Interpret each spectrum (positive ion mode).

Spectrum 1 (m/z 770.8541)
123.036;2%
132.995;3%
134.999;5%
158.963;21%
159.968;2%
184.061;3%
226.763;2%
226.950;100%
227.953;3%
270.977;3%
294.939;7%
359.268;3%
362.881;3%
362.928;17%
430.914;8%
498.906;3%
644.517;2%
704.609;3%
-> Likely salt cluster ion: C11H7O18F6Na10+. This scan alone may not settle the call. RT 10.7 min.

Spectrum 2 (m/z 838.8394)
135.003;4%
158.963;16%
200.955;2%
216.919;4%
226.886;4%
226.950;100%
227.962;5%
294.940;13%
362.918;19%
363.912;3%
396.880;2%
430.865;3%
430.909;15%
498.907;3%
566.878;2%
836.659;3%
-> Likely salt cluster ion: C12H8O20F6Na11+. RT 10.7 min.

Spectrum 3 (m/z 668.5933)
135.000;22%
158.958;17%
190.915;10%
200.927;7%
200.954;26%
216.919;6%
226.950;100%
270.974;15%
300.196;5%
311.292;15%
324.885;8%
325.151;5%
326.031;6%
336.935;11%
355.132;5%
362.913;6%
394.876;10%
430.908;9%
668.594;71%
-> Ion formula probably C44H78NO3+. This scan alone may not settle the call. Much of the strong signal is not assigned to this ion. RT 10.7 min.

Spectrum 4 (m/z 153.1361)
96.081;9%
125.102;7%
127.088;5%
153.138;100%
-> The ion is C9H17N2+. RT 10.7 min.

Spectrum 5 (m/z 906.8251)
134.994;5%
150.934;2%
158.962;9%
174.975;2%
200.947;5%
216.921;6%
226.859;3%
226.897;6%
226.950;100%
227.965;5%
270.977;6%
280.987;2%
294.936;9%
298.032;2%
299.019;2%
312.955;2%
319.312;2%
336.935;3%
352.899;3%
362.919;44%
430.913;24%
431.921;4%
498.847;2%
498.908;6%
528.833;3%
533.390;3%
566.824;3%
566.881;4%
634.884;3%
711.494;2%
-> Likely salt cluster ion: C13H13O26Na14+. RT 10.7 min.

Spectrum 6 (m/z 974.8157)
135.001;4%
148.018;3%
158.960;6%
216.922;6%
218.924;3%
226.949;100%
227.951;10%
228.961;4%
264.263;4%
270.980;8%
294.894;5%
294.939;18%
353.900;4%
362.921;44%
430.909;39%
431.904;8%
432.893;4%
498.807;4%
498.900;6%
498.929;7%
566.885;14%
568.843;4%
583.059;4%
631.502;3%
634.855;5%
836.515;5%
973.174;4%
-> Ion formula probably C63H108NO6+. This scan alone may not settle the call. Much of the strong signal is not assigned to this ion. RT 10.8 min.

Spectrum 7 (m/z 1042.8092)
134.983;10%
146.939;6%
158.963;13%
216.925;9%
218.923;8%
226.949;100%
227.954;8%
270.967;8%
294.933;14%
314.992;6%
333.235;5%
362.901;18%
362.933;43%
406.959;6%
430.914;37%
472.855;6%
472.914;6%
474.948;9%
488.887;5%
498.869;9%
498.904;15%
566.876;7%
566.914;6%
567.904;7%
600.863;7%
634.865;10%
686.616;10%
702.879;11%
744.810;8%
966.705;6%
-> Ion formula probably C64H109NNaO8+. This ion alone may not settle the call. Much of the strong signal is not assigned to this ion. RT 10.9 min.

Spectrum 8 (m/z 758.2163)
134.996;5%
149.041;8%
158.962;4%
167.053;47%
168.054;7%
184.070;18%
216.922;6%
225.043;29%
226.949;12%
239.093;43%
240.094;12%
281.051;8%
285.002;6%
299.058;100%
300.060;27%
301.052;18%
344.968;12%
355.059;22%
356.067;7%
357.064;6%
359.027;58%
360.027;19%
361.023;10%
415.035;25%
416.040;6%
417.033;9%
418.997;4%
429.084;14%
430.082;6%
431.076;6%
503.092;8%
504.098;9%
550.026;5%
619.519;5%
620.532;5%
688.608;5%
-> Likely siloxane background ion. RT 11.1 min.

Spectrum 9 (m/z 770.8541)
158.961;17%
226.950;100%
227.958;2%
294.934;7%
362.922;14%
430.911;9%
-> Likely salt cluster ion: C11H7O18F6Na10+. This scan alone may not settle the call. RT 11.2 min.

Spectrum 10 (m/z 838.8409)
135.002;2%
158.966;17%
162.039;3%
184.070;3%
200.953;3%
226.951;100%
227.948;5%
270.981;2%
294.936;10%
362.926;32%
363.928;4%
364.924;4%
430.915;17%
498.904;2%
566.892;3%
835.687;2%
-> Likely salt cluster ion: C12H8O20F6Na11+. RT 11.2 min.

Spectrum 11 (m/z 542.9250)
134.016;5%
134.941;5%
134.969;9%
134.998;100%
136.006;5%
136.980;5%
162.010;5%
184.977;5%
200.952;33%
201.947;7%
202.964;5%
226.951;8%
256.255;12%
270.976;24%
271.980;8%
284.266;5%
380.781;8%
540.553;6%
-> Likely inorganic or metal-containing ion. This scan alone may not settle the call. RT 11.3 min.

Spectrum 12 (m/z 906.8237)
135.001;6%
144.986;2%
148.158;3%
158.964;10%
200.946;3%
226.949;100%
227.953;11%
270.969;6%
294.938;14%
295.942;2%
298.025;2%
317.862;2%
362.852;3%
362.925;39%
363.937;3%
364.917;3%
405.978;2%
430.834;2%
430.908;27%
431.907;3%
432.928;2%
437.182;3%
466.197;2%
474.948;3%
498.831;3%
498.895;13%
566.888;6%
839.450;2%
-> Likely salt cluster ion: C13H13O26Na14+. RT 11.3 min.

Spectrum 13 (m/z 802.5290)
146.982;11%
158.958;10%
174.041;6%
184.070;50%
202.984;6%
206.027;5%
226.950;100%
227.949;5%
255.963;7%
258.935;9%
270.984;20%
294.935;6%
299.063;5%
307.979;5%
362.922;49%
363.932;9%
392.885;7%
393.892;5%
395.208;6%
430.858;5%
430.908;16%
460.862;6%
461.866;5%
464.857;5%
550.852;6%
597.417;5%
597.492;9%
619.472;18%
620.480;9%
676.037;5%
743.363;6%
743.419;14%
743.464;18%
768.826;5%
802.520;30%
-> Ion formula probably C46H77NO8P+. This scan alone may not settle the call. Much of the strong signal is not assigned to this ion. RT 11.3 min.

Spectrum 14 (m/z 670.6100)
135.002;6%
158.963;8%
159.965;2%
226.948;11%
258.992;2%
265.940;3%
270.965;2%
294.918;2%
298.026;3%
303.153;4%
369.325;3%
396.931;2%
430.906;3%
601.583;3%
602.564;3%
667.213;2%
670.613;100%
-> Likely inorganic or metal-containing ion. This scan alone may not settle the call. RT 11.5 min.

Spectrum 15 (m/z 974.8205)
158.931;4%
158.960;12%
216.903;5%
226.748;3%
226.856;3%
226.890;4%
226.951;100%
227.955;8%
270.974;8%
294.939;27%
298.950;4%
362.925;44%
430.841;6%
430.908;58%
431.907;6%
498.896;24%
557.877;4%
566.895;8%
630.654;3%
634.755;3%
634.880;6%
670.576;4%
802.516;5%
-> Likely salt cluster ion: C14H14O28Na15+. RT 11.5 min.

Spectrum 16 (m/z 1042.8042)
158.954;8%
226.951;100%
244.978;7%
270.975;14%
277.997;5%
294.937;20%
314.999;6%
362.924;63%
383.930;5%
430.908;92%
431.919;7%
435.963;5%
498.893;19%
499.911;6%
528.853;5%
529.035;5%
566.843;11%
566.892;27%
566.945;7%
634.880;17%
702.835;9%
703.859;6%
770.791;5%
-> Likely salt cluster ion: C15H13O28F3Na15+. RT 11.6 min.

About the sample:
Source given for the study: animalia
Mass spectrometer: maXis
Preparation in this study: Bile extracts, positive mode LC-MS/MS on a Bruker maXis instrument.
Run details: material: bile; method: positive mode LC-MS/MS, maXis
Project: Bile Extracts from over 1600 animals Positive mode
